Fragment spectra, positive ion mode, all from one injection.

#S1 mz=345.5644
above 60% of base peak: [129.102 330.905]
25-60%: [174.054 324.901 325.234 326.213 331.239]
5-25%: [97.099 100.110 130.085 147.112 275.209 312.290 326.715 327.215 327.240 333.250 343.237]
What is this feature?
Small ions: 100.110 C6H14N+, 97.099 C7H13+. It comes off at 7.2 min.

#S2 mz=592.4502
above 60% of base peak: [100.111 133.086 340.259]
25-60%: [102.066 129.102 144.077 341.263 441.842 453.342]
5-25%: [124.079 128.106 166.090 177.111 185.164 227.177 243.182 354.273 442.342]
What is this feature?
Small ions: 100.111 C6H14N+. It comes off at 6.9 min.

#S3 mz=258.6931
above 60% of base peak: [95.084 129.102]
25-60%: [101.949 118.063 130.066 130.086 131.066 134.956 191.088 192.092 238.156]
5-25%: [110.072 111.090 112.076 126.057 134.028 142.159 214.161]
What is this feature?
Not annotated. It comes off at 7.3 min.

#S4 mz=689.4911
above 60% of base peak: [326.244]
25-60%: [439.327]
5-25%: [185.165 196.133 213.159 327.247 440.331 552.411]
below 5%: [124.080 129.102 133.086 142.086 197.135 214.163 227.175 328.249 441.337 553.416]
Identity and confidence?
Ion C37H65N6O6+, likely [M+H]+ of C37H64N6O6; structure open. It comes off at 7.0 min.
Possible structures for C37H64N6O6 [M+H]+ (probability): 8% CNC(C(=O)NC(C(=O)N(C)C(C(=O)N(C)C(C(=O)N(C)C(C(=O)NCCc1ccc(O)cc1)C(C)C)C(C)C)C(C)C)C(C)C)C(C)C; 7% CNC(C(=O)NC(C(=O)N(C)C(C(=O)N(C)C(C(=O)N(C)C(C(=O)NCC(O)c1ccccc1)C(C)C)C(C)C)C(C)C)C(C)C)C(C)C; 5% CNC(C(=O)NC(C(=O)N(C)C(C(=O)N(C)C(C(=O)N(C)C(C(=O)NCCc1ccccc1O)C(C)C)C(C)C)C(C)C)C(C)C)C(C)C (in silico); 3% CNC(C(=O)NC(C(=O)N(C)C(C(=O)N(C)C(C(=O)N(C)C(C(=O)NCCc1cccc(O)c1)C(C)C)C(C)C)C(C)C)C(C)C)C(C)C (in silico); 77% none of these

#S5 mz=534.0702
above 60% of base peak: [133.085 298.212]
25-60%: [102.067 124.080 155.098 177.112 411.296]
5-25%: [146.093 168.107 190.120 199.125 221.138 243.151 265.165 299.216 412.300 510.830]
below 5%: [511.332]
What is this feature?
Tentative formulas, best first: C16H36BrKNO7P2+ (score 0.44, explains 77%). It comes off at 7.0 min.

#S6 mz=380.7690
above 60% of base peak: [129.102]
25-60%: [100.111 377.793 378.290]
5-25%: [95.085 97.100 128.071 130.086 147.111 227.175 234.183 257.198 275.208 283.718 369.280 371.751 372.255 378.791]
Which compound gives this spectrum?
Small ions: 100.111 C6H14N+, 97.100 C7H13+. It comes off at 7.1 min.

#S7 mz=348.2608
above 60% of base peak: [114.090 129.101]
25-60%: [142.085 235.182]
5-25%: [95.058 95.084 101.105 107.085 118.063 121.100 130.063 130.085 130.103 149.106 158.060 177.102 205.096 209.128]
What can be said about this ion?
Small ions: 101.105 C5H13N2+. Tentative formulas, best first: C20H34N3O2+ (score 0.29, explains 89%). It comes off at 7.3 min.

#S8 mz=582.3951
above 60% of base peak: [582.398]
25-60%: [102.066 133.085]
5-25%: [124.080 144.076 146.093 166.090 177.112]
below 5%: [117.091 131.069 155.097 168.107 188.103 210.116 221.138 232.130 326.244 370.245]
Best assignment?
Ion C31H53N5NaO4+, likely [M+Na]+ of C31H53N5O4; structure open. Class: Carboxylic acids and derivatives. Another ion of the same compound would help confirm this. It comes off at 7.3 min.

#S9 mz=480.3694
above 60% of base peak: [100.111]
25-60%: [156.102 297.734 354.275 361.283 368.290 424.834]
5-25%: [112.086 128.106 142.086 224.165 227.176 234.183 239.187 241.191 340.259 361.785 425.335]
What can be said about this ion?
Small ions: 100.111 C6H14N+. Tentative formulas, best first: C28H50NO5+ (score 0.17, explains 80%). It comes off at 7.2 min.

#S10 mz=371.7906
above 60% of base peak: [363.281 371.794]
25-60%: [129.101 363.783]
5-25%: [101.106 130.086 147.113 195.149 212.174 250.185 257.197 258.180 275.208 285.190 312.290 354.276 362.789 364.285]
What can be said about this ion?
Small ions: 101.106 C5H13N2+. It comes off at 7.2 min.

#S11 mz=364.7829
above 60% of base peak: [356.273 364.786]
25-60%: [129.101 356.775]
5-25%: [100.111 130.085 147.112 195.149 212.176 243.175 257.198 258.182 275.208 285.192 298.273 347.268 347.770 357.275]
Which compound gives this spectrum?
Small ions: 100.111 C6H14N+. It comes off at 7.0 min.

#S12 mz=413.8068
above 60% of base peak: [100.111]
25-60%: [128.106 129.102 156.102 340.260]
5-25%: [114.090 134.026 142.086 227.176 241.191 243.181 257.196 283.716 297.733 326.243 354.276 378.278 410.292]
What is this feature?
Small ions: 100.111 C6H14N+. It comes off at 6.9 min.

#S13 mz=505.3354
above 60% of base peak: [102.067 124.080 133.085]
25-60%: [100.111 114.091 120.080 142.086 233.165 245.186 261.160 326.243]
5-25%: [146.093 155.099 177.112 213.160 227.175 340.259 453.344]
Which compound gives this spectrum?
Ion C27H45N4O5+, likely [M+H]+ of C27H44N4O5; structure open. This scan alone may not settle the call. It comes off at 7.1 min.

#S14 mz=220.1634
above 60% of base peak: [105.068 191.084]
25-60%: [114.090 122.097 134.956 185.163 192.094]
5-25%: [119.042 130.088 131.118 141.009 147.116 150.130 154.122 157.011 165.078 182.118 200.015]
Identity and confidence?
No confident match or formula. It comes off at 7.3 min.

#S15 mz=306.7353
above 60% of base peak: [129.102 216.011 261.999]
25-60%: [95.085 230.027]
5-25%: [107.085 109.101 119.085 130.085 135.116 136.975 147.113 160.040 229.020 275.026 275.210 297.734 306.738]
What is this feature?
No confident match or formula. It comes off at 7.3 min.

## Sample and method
Sample origin: Photorhabdus or Xenorhabdus
Acquired on: impact
Preparation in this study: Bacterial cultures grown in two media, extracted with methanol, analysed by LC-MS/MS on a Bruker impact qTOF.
Extract: methanol
Method: Bruker impact qTOF LC-MS/MS
Material: bacterial culture extract
Project: PhotoXeno Thai screen
